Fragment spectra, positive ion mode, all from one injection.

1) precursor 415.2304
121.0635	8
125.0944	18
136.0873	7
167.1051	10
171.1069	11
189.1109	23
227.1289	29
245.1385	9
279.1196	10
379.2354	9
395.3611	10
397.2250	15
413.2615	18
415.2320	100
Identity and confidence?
Ion formula probably C21H35O8+. Possibly formed in the source. Elutes at 4.3 min.

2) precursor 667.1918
145.9595	6
147.1147	6
149.0587	10 [C9H9O2+]
227.1288	9 [C12H19O4+]
329.2705	6
337.1024	14
353.0768	100
353.2323	8
354.0809	29
355.0758	7
355.2298	5
356.0872	5
389.7318	6
645.5488	6
What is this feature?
Ion formula probably C32H36NaO14+. This scan alone may not settle the call. Elutes at 5.4 min.

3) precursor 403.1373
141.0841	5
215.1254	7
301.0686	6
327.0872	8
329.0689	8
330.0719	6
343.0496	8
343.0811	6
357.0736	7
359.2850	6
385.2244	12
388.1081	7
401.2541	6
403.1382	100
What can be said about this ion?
Ion formula probably C21H23O8+. This scan alone may not settle the call. Elutes at 4.3 min.

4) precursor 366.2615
93.0674	6
147.1220	6
159.1106	6
173.0929	6
195.1371	7 [C12H19O2+]
199.0783	7
210.1097	11 [C11H16NO3+]
212.1243	8
215.1383	6
248.1145	7
285.2765	9
348.2526	100 [C21H34NO3+]
349.2544	27
366.2597	41 [C21H36NO4+ precursor]
Annotation?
Ion formula probably C21H36NO4+. This scan alone may not settle the call. Elutes at 5.0 min.

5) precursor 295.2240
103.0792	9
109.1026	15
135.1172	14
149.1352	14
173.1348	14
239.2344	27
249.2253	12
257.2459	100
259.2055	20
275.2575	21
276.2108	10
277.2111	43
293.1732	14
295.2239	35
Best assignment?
Ion formula probably C18H31O3+. This scan alone may not settle the call. Some main peaks are unassigned, so the spectrum may be mixed. Elutes at 4.1 min.

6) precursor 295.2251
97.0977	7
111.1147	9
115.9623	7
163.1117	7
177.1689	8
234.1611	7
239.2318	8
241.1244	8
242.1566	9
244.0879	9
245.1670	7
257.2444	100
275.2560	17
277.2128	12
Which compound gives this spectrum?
Ion formula probably C18H31O3+. This scan alone may not settle the call. Some main peaks are unassigned, so the spectrum may be mixed. Elutes at 4.2 min.

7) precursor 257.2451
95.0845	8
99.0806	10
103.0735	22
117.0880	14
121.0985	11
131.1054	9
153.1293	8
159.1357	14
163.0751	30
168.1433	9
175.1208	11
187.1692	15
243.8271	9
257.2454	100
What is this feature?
Ion formula probably C16H33O2+. Elutes at 4.3 min.

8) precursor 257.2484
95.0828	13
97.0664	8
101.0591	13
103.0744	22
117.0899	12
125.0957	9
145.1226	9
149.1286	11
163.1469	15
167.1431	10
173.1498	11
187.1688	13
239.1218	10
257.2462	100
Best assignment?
Ion formula probably C16H33O2+. Elutes at 4.5 min.

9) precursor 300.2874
109.0986	16
118.0915	13
123.1141	10
221.2260	10 [C16H29+]
239.2360	26 [C16H31O+]
240.2337	10 [C15H30NO+]
253.1947	10
257.2459	100 [C16H33O2+]
258.2491	37
275.2573	22
276.2623	16
282.2770	86 [C18H36NO+]
283.2834	24
284.2826	10
Best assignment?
Ion formula probably C18H38NO2+. Elutes at 5.3 min.

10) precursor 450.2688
107.0825	9
147.0810	10 [C10H11O+]
211.1300	9 [C12H19O3+]
213.0961	9 [C7H17O7+]
227.1271	29 [C12H19O4+]
239.1290	16
245.1353	100 [C12H21O5+]
246.1426	21
285.2768	9 [C18H37O2+]
397.2201	19 [C21H33O7+]
398.2188	11 [C20H32NO7+]
415.2321	49 [C21H35O8+]
416.2360	28
417.2154	9
Best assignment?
Ion formula probably C21H40NO9+. Elutes at 4.2 min.

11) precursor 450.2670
107.0841	9 [C8H11+]
138.0682	10
227.1266	97 [C12H19O4+]
228.1296	12
245.1367	65 [C12H21O5+]
246.1414	10
309.1712	11
389.2260	10
397.2199	35 [C21H33O7+]
398.2216	11
415.2308	100 [C21H35O8+]
416.2365	20
417.2369	11
447.2748	12
Identity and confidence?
Ion formula probably C21H40NO9+. Elutes at 4.3 min.

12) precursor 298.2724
117.0892	13 [C6H13O2+]
137.1330	11 [C10H17+]
159.1156	12 [C12H15+]
163.0724	9
237.2178	9 [C16H29O+]
239.2350	25 [C16H31O+]
254.1797	10
257.2454	100 [C16H33O2+]
258.2500	46
259.2606	9 [C16H35O2+]
275.2553	40
276.2546	16
280.2627	18 [C18H34NO+]
281.2636	8
What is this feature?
Ion formula probably C18H36NO2+. Elutes at 5.0 min.

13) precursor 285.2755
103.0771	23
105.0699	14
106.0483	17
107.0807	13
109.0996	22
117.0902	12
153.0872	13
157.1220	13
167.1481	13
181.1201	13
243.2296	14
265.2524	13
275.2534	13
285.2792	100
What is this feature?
Ion formula probably C18H37O2+. This scan alone may not settle the call. Some main peaks are unassigned, so the spectrum may be mixed. Elutes at 4.6 min.

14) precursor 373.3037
115.0519	2
121.1006	4
182.0792	3
227.1228	3
237.1428	3
254.2460	100 [C16H32NO+]
255.2498	15
271.0931	3
282.2772	3
290.0462	3
316.2517	3
327.2953	4
371.2915	3
373.3052	64 [C20H41N2O4+ precursor]
Annotation?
[M+H]+ of C20H40N2O4; a weak lead is CCCCCCCCCCCCCC(=O)NCCN(CCO)CC(=O)O or something close to it. Likely class: Carboxylic acids and derivatives. Elutes at 5.1 min.
Candidates for C20H40N2O4 [M+H]+, with the chance of each: CCCCCCCCCCCCCC(=O)NCCN(CCO)CC(=O)O, p=0.57; not listed, p=0.43

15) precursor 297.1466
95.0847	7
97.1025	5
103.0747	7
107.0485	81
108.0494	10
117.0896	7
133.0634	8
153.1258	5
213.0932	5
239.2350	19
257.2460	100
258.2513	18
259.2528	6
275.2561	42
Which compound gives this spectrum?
Ion formula probably C19H21O3+. This scan alone may not settle the call. Some main peaks are unassigned, so the spectrum may be mixed. Elutes at 4.3 min.

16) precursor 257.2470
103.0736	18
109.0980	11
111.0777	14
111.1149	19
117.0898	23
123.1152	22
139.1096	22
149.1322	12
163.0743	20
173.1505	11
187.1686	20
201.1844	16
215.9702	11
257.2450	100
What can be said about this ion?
Ion formula probably C16H33O2+. Elutes at 4.1 min.

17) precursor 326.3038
103.0741	16 [C5H11O2+]
107.0827	8
137.1283	9
187.1714	7
265.2545	7
267.2679	17 [C18H35O+]
268.1485	7
268.2636	18 [C17H34NO+]
285.2771	100 [C18H37O2+]
286.2827	41
303.2847	42
304.2883	12
308.2934	24 [C20H38NO+]
326.3031	21 [C20H40NO2+ precursor]
Identity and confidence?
Ion formula probably C20H40NO2+. Elutes at 5.3 min.

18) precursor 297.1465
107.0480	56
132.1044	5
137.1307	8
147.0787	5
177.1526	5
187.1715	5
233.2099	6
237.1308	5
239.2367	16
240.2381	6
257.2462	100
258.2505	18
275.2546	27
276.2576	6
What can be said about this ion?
Ion formula probably C19H21O3+. This scan alone may not settle the call. Some main peaks are unassigned, so the spectrum may be mixed. Elutes at 4.3 min.

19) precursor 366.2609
156.0756	4
170.0820	7 [C8H12NO3+]
180.0860	5
212.1273	4 [C11H18NO3+]
233.1945	5
240.1281	4
243.0966	4
244.1127	4
263.0743	5
321.2104	4
348.2510	100 [C21H34NO3+]
349.2539	37
350.2504	6
366.2598	24 [C21H36NO4+ precursor]
Best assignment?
Ion formula probably C21H36NO4+. This scan alone may not settle the call. Elutes at 4.9 min.

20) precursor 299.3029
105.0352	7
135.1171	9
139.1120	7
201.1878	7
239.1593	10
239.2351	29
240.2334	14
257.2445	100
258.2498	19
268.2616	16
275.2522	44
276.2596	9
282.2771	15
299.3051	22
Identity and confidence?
Ion formula probably C18H39N2O+. This scan alone may not settle the call. Some main peaks are unassigned, so the spectrum may be mixed. Elutes at 5.1 min.

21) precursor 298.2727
103.0734	7 [C5H11O2+]
109.0989	9 [C8H13+]
123.1132	8
239.2370	21 [C16H31O+]
240.2331	13 [C15H30NO+]
250.2522	19 [C17H32N+]
257.2458	100 [C16H33O2+]
258.2492	19
268.2697	7
275.2552	25
276.2591	8
280.2628	73 [C18H34NO+]
281.2643	19
298.2709	20 [C18H36NO2+ precursor]
Annotation?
Ion formula probably C18H36NO2+. Elutes at 4.7 min.

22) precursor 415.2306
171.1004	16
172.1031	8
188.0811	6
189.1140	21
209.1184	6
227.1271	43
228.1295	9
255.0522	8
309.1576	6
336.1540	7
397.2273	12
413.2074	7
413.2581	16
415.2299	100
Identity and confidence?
Ion formula probably C21H35O8+. Possibly formed in the source. Elutes at 4.3 min.

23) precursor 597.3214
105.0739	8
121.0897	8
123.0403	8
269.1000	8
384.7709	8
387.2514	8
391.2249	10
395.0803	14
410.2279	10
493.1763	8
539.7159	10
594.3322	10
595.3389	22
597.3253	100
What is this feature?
Ion formula C29H50NaO11+; adduct and structure open. This ion alone may not settle the call. Elutes at 5.1 min.

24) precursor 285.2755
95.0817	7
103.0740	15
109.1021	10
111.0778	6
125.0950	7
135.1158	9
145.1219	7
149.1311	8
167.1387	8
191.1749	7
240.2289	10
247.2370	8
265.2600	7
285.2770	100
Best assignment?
Ion formula probably C18H37O2+. This scan alone may not settle the call. Elutes at 4.7 min.

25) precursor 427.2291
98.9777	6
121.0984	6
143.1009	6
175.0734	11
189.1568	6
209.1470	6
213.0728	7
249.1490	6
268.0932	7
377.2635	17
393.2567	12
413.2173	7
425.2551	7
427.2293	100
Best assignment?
Ion formula C20H36NaO8+; adduct and structure open. This ion alone may not settle the call. Elutes at 4.1 min.

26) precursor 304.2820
93.0694	4 [C7H9+]
111.0819	3
150.1338	4
189.0912	3
234.0971	4
242.2494	4
250.2526	4 [C17H32N+]
268.2610	33 [C17H34NO+]
269.2624	4
271.0212	4
285.2776	12
286.2719	38 [C17H36NO2+]
287.2758	6
304.2843	100 [C17H38NO3+ precursor]
Identity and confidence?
Ion formula probably C17H38NO3+. This scan alone may not settle the call. Elutes at 4.9 min.

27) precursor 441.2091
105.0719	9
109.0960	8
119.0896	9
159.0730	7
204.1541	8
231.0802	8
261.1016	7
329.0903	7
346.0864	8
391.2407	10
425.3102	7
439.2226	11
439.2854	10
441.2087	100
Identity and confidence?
Ion formula probably C20H34NaO9+. This ion alone may not settle the call. Elutes at 4.1 min.

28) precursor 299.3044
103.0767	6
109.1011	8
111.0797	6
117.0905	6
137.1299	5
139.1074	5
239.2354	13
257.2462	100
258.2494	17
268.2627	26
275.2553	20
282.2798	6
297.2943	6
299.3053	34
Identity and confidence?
Ion formula probably C18H39N2O+. This scan alone may not settle the call. Some main peaks are unassigned, so the spectrum may be mixed. Elutes at 5.1 min.

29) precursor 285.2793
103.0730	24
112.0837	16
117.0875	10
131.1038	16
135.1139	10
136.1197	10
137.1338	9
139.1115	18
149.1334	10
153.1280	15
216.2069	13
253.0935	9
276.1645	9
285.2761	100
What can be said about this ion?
Ion formula probably C18H37O2+. Elutes at 4.1 min.

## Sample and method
Species: Homo sapiens
Acquired on: maXis
Material: skin swab
Title: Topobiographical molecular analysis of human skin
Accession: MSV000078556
